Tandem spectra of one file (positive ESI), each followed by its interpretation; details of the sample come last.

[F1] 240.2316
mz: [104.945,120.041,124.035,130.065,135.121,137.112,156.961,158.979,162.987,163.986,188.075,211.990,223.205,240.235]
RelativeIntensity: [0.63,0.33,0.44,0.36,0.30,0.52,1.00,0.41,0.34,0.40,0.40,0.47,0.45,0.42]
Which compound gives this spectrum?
Best ion formula, uncertain: C15H30NO+. Much of the strong signal is not assigned to this ion. The spectrum may be mixed. Elutes at 757 s. Collision energy 15.

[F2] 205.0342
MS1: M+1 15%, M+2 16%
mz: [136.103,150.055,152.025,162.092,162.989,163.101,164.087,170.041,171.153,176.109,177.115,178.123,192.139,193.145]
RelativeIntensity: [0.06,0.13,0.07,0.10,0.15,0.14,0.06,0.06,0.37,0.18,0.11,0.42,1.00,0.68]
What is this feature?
Precursor loses C3H6 to 162.989. No formula scored well. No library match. Elutes at 794 s. Collision energy 15.

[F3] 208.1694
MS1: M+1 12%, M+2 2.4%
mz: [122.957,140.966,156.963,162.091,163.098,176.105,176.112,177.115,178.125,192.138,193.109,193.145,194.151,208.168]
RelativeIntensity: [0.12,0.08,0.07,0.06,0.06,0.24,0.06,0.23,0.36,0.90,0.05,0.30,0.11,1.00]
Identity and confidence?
Best ion formula, uncertain: C13H22NO+. A better scan would help confirm this. Elutes at 663 s. Collision energy 15.

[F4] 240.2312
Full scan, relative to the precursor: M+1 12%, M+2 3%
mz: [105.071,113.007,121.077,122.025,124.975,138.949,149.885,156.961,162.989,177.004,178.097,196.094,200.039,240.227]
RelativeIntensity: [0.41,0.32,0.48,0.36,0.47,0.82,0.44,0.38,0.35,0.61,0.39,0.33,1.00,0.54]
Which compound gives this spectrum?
Best ion formula, uncertain: C15H30NO+. A better scan would help confirm this. Much of the strong signal is not assigned to this ion. Elutes at 656 s. Collision energy 15.

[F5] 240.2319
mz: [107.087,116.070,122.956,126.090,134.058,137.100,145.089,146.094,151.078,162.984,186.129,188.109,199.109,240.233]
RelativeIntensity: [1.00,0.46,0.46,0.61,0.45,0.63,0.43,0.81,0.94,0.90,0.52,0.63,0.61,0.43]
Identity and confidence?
Best ion formula, uncertain: C15H30NO+. Much of the strong signal is not assigned to this ion. The spectrum may be mixed. Elutes at 701 s. Collision energy 15.

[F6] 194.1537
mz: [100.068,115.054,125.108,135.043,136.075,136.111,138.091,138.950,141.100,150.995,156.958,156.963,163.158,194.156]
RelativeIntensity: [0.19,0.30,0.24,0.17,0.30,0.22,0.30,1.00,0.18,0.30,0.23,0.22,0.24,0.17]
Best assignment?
Best ion formula, uncertain: C12H20NO+. Much of the strong signal is not assigned to this ion. The spectrum may be mixed. Elutes at 682 s. Collision energy 15.

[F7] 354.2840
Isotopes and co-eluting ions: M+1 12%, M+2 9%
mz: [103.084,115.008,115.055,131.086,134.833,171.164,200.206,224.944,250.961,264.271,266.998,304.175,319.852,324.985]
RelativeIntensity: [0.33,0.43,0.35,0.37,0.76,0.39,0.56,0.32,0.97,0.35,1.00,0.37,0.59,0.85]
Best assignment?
Small ions: 131.086 C10H11+, 115.055 C9H7+. No formula scored well. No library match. Elutes at 766 s. Collision energy 15.

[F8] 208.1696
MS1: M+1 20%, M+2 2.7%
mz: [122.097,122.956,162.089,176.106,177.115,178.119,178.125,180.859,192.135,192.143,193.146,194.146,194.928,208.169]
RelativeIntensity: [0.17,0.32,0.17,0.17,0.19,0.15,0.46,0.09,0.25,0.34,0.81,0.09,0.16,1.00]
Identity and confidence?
Best ion formula, uncertain: C13H22NO+. Elutes at 759 s. Collision energy 15.

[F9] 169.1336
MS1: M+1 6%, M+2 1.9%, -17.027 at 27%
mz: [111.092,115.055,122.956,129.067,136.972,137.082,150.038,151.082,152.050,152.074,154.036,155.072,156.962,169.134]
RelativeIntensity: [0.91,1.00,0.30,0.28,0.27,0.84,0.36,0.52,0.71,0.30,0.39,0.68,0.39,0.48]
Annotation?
Small ions: 111.092 C6H11N2+. No formula scored well. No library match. Elutes at 741 s. Collision energy 15.

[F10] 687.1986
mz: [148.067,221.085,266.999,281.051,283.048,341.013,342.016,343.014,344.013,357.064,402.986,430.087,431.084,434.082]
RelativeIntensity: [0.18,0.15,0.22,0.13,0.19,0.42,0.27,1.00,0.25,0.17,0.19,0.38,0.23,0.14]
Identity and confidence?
No formula scored well. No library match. Elutes at 683 s. Collision energy 15.

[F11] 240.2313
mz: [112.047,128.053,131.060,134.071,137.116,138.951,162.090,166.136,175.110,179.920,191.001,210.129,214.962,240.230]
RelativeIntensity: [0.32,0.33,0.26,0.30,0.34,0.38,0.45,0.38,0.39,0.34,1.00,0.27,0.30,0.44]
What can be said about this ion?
No formula scored well. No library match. The spectrum may be mixed. Elutes at 730 s. Collision energy 15.

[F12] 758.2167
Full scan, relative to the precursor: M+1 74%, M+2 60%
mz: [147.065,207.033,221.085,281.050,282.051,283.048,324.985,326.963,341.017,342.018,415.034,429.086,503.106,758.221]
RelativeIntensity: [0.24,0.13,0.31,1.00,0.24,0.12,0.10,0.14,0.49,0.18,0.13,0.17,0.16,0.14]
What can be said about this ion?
Likely siloxane background ion. (p = 0.95). Elutes at 659 s. Collision energy 15.

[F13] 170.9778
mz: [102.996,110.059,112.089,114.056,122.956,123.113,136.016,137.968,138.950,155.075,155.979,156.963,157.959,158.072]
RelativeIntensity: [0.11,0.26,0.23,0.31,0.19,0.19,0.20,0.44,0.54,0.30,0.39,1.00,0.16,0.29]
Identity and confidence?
Likely inorganic or metal-containing ion. A better scan would help confirm this. (p = 0.78) The spectrum may be mixed. Elutes at 669 s. Collision energy 15.

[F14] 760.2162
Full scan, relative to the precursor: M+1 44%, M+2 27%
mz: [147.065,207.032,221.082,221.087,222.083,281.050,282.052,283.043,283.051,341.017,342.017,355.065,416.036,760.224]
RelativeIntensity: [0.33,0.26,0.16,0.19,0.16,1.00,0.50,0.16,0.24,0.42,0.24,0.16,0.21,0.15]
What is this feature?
Likely siloxane background ion. (p = 0.95). Elutes at 671 s. Collision energy 15.

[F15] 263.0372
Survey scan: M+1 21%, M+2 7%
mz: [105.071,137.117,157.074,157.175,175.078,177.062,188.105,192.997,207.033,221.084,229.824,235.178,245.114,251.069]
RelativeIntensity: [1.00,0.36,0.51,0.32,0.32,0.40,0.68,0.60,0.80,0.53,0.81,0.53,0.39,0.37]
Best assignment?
No formula scored well. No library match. Elutes at 692 s. Collision energy 15.

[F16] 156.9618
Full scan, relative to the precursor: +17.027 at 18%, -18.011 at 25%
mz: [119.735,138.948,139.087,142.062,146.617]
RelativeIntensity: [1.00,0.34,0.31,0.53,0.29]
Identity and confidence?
Best ion formula, uncertain: C2H5O4S2+. A better scan would help confirm this. Much of the strong signal is not assigned to this ion. Elutes at 777 s. Collision energy 15.

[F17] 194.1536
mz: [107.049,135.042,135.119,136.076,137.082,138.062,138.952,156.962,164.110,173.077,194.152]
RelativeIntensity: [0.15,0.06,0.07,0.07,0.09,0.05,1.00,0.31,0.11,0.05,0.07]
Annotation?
Best ion formula, uncertain: C12H20NO+. The call may need more than this one scan. Much of the strong signal is not assigned to this ion. The spectrum may be mixed. Elutes at 798 s. Collision energy 15.

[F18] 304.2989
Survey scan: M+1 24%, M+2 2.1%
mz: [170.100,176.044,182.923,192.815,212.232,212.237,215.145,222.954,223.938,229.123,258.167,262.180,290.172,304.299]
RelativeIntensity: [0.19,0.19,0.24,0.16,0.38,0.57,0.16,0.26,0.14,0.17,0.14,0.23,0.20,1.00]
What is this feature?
Best ion formula, uncertain: C21H38N+. Much of the strong signal is not assigned to this ion. Elutes at 691 s. Collision energy 15.

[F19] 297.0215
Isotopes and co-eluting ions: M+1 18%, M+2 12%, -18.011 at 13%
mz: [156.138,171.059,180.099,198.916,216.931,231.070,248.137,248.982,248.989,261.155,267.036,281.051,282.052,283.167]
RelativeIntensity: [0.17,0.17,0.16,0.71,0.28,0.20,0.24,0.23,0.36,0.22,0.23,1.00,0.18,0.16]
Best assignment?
No formula scored well. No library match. Elutes at 721 s. Collision energy 15.

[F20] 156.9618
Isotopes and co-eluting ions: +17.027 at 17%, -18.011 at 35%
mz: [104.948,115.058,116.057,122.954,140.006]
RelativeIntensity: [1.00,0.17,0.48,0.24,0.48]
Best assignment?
Best ion formula, uncertain: C2H5O4S2+. A better scan would help confirm this. Much of the strong signal is not assigned to this ion. Elutes at 794 s. Collision energy 15.

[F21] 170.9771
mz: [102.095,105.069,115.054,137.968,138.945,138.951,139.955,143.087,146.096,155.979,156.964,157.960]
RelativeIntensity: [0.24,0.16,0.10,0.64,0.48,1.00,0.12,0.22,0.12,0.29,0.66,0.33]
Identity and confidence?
Likely inorganic or metal-containing ion. (p = 0.80) The spectrum may be mixed. Elutes at 758 s. Collision energy 15.

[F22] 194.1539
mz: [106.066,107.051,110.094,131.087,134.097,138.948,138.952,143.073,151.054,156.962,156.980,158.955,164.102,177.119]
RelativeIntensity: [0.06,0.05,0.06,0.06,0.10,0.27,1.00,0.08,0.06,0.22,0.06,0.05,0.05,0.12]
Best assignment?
Small ions: 134.097 C9H12N+, 106.066 C7H8N+. No formula scored well. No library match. The spectrum may be mixed. Elutes at 749 s. Collision energy 15.

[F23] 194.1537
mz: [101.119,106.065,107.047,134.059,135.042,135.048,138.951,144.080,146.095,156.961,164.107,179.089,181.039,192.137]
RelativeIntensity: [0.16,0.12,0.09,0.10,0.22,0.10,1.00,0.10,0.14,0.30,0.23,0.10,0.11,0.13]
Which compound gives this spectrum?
Best ion formula, uncertain: C12H20NO+. Much of the strong signal is not assigned to this ion. The spectrum may be mixed. Elutes at 717 s. Collision energy 15.

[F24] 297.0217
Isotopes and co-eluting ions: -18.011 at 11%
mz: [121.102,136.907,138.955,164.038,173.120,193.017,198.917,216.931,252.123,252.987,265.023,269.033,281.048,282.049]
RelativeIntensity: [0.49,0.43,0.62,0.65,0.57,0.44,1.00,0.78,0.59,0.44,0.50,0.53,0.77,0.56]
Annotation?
No formula scored well. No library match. Elutes at 769 s. Collision energy 15.

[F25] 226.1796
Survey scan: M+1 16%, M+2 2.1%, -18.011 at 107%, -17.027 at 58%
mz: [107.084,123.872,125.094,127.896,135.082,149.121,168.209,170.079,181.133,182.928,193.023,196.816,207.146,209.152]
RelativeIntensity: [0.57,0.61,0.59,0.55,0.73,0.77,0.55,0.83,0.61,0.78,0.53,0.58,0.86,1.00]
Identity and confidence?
Best ion formula, uncertain: C13H24NO2+. Much of the strong signal is not assigned to this ion. Elutes at 699 s. Collision energy 15.

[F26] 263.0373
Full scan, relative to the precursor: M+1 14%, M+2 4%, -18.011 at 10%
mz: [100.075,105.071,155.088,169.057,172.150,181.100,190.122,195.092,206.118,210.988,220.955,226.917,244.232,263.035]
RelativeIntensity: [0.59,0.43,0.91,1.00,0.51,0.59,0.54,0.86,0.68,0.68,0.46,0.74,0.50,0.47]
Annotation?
Small ions: 105.071 C8H9+. No formula scored well. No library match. Elutes at 652 s. Collision energy 15.

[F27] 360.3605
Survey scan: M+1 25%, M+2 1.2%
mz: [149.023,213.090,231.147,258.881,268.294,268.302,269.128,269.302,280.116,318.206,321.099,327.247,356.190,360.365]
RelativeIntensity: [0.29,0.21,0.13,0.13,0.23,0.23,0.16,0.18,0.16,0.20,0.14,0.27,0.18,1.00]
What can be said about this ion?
Best ion formula, uncertain: C25H46N+. Much of the strong signal is not assigned to this ion. Elutes at 656 s. Collision energy 15.

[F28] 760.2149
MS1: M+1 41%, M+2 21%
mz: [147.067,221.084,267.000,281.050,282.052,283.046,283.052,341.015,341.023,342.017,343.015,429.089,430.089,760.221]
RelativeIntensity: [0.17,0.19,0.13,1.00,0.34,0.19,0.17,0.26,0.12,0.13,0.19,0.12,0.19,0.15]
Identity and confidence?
Likely siloxane background ion. (p = 0.95). Elutes at 739 s. Collision energy 15.

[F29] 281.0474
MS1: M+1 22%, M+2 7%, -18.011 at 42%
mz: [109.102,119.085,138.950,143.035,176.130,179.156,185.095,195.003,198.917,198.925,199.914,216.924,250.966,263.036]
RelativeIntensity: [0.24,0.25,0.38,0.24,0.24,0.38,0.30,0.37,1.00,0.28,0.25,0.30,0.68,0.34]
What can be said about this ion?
Small ions: 119.085 C9H11+. No formula scored well. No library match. Elutes at 704 s. Collision energy 15.

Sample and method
Acquired on: Waters SYNAPT G2-S
